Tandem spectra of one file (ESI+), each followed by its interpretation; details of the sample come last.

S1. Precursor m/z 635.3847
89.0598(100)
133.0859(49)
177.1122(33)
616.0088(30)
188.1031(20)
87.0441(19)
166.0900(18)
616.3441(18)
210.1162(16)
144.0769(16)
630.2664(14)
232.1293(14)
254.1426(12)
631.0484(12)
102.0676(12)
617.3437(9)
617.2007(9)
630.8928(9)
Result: [M+H]+ of C28H58O15, probably HO-PEG14-OH, OCCOCCOCCOCCOCCOCCOCCOCCOCCOCCOCCOCCOCCOCCO. Retention 8.1 min.
Possible structures for C28H58O15 [M+H]+ (probability): HO-PEG14-OH, OCCOCCOCCOCCOCCOCCOCCOCCOCCOCCOCCOCCOCCOCCO 0.83; not listed 0.17
Assigned peaks: 87.0441: C4H7O2+; 89.0598: C4H9O2+ (piece *CCOCCO); 177.1122: C8H17O4+ (piece *CCOCCOCCOCCO)

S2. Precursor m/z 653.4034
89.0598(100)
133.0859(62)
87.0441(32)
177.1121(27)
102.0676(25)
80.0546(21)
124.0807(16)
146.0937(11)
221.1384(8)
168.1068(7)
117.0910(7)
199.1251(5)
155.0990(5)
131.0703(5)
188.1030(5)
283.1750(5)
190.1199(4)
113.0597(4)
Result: Fragments with one fitting formula: 117.0910 C6H13O2+, 89.0598 C4H9O2+, 87.0441 C4H7O2+. Commonly read as 89.0598 (polyethylene glycol unit), though other structures fit. No formula scored well. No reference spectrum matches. Retention 8.1 min.

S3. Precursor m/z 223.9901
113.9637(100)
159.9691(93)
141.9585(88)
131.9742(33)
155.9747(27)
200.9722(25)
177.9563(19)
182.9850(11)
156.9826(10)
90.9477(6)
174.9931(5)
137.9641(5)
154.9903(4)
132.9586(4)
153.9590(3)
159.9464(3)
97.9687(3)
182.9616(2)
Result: Likely inorganic or metal-containing ion. Retention 8.1 min.

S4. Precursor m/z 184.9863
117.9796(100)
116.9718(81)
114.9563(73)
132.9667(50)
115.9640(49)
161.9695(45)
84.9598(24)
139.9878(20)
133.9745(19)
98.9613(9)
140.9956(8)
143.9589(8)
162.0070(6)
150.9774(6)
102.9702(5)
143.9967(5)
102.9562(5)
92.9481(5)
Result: Likely inorganic or metal-containing ion. Retention 8.1 min.

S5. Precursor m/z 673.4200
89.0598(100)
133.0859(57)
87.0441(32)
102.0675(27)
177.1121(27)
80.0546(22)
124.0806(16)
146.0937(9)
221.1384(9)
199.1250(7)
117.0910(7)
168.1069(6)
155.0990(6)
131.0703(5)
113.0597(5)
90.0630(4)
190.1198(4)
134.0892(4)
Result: Fragments with one fitting formula: 117.0910 C6H13O2+, 89.0598 C4H9O2+, 87.0441 C4H7O2+. Commonly read as 89.0598 (polyethylene glycol unit), though other structures fit. No formula scored well. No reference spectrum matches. Retention 8.1 min.

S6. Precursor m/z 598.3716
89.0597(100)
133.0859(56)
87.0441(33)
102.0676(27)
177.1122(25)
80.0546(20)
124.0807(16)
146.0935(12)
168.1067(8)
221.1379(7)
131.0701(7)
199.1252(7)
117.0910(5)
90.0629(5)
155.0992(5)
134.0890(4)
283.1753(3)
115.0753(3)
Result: Fragments with one fitting formula: 117.0910 C6H13O2+, 89.0597 C4H9O2+, 87.0441 C4H7O2+. Commonly read as 89.0597 (polyethylene glycol unit), though other structures fit. No formula scored well. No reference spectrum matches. Retention 8.1 min.

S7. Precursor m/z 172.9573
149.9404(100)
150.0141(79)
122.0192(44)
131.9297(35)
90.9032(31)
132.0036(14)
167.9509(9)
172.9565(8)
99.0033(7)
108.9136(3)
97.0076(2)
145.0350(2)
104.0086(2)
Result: Probably not a sample metabolite as such: iron adduct ion, FeC4H6N2Cl+. A better scan would help confirm this. Retention 8.1 min.

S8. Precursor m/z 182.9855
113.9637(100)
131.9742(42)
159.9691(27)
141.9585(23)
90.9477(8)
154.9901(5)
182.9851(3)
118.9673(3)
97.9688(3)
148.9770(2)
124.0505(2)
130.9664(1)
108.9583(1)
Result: Likely inorganic or metal-containing ion. Retention 8.1 min.

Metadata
Mass spectrometer: Q Exactive
This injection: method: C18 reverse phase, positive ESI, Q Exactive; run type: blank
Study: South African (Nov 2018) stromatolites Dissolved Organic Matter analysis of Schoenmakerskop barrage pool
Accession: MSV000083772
